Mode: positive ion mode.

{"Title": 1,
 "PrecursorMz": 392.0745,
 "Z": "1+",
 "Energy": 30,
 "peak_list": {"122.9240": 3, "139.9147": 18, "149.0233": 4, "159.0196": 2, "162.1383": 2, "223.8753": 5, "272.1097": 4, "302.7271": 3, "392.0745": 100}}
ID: The ion is C16H19KNO8+. This ion alone may not settle the call. Eluted at 7.1 min.

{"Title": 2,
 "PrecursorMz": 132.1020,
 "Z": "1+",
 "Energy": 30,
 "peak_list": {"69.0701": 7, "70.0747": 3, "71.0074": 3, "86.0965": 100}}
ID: Ion C6H14NO2+, likely [M+H]+ of C6H13NO2; structure open. Class: Carboxylic acids and derivatives. Eluted at 7.1 min.
Chance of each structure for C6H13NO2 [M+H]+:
Norleucine, CCCCC(N)C(=O)O: 30%
Leucine, CC(C)CC(N)C(=O)O: 8%
something else: 62%
Peak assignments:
69.0701 C5H9+ (CH5NO2 lost)
86.0965 C5H12N+ (CH2O2 lost)

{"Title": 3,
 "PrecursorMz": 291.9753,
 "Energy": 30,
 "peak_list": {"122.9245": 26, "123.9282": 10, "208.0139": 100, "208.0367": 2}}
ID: Likely inorganic or metal-containing ion. This scan alone may not settle the call. Eluted at 7.1 min.

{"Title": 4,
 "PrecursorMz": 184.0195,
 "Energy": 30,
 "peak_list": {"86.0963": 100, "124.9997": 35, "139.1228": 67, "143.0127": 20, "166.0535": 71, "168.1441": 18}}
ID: The ion is C6H11KNOS+. This ion alone may not settle the call. Eluted at 7.1 min.

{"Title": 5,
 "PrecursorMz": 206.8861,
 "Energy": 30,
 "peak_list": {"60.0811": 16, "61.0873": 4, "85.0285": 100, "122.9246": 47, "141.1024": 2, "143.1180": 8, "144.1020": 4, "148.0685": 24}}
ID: Likely inorganic or metal-containing ion. This scan alone may not settle the call. The spectrum may be mixed. Eluted at 7.0 min.

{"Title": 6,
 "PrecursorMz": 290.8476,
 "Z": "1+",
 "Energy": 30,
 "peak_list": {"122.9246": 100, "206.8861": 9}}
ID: Likely inorganic or metal-containing ion. This scan alone may not settle the call. Eluted at 7.1 min.

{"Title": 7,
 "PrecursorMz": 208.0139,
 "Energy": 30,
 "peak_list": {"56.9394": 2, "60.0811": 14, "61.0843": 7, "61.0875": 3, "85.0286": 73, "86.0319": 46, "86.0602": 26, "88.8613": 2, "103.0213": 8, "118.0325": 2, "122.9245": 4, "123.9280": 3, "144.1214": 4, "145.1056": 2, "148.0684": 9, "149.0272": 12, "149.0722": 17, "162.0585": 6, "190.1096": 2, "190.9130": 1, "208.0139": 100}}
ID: Unassigned. Eluted at 7.1 min.

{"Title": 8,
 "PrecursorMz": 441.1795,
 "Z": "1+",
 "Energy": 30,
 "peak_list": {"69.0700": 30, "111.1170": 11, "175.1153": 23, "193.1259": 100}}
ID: The ion is C17H30NO12+. What was isolated is the M+1 isotope of that ion. Eluted at 7.1 min.

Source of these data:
Sample origin: Arabidopsis thaliana
MS platform: Thermo Q Exactive HF hybrid Orbitrap
Material: plant tissue
Method: HILIC amide, positive mode
Title: Arabidopsis Nit1 knockout metabolomics
Repository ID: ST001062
